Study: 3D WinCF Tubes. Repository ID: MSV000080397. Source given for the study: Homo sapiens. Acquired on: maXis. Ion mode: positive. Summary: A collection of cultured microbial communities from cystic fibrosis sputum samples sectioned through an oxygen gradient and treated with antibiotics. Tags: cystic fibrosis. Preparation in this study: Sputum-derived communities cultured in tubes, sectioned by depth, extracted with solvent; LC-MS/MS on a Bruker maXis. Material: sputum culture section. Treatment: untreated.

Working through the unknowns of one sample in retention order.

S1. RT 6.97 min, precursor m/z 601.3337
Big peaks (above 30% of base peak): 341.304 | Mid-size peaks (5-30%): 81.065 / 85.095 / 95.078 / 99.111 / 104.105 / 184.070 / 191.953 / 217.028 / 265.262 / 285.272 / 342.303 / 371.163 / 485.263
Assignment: A weak lead: LPI 18:0, C27H53O12P, [M+H]+. Estimated probability 0.58.
Assigned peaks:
- 485.263 C25H42O7P+
- 341.304 C21H41O3+

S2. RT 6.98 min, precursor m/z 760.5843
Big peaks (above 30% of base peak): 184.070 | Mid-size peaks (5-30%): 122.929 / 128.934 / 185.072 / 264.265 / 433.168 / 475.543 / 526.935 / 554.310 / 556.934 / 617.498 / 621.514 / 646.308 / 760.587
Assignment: Ion formula C42H83NO8P+; adduct and structure open.

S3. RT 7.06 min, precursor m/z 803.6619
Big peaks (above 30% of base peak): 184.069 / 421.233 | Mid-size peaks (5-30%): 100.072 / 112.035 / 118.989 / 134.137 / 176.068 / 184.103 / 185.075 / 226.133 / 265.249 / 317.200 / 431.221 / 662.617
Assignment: Best ion formula, uncertain: C45H92N2O7P+.

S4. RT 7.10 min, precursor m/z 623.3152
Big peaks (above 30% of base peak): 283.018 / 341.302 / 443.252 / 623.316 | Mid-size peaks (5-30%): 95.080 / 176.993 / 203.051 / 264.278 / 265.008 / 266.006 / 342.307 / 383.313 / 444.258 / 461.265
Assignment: A weak lead: LPI 18:0, C27H53O12P, [M+Na]+. Estimated probability 0.58.
Assigned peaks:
- 623.316 precursor
- 443.252 C21H41NaO6P+
- 341.302 C21H41O3+
- 203.051 C6H12NaO6+

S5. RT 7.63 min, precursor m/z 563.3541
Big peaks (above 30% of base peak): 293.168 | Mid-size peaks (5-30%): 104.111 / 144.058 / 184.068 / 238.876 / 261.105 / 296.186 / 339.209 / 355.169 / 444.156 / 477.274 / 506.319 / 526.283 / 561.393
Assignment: Ion formula C30H52NaO8+; adduct and structure open. This scan alone may not settle the call. Some main peaks are unassigned, so the spectrum may be mixed.

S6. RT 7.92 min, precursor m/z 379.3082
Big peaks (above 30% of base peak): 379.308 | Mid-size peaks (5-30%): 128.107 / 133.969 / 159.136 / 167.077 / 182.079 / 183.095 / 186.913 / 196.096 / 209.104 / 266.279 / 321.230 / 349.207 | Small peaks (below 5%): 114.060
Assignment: Best ion formula, uncertain: C24H40N2Na+. This scan alone may not settle the call.

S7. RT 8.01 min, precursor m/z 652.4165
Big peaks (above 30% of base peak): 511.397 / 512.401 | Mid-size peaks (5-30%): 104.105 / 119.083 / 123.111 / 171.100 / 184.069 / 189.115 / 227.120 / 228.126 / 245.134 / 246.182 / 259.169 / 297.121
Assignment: Best ion formula, uncertain: C32H63NO10P+. This spectrum alone may not be enough to confirm it. Estimated probability 0.62.
Assigned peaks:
- 511.397 C30H55O6+
- 259.169 C17H23O2+
- 171.100 C9H15O3+

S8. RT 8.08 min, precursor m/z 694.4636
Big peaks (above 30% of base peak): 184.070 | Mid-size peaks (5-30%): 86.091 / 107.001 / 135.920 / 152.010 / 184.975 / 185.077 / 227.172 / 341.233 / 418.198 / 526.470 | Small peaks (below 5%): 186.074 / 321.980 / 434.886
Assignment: Best ion formula, uncertain: C35H69NO10P+. This scan alone may not settle the call.
